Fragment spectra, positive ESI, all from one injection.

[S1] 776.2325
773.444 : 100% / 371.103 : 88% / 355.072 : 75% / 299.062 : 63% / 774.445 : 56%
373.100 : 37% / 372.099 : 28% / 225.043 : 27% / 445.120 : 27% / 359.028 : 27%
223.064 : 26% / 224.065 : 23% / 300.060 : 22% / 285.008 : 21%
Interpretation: Reads as siloxane background ion. Eluted at 12.8 min.

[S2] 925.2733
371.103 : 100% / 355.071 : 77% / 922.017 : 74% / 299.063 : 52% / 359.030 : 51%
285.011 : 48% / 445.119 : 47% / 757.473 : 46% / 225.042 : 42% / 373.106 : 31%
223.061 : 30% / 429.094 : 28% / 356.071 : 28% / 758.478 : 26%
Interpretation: Reads as siloxane background ion. Eluted at 14.0 min.

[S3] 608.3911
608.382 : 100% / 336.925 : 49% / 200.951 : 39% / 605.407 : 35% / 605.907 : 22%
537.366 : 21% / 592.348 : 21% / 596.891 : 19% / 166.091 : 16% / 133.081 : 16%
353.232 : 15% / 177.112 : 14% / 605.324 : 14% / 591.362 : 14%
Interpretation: Best ion formula, uncertain: C26H58NO14+. This scan alone may not settle the call. Much of the strong signal is not assigned to this ion. Eluted at 14.6 min.

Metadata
Source: Citrus sinensis
Mass spectrometer: maXis 4G
Sample: extract: ethanol (100%); material: leaf
Study: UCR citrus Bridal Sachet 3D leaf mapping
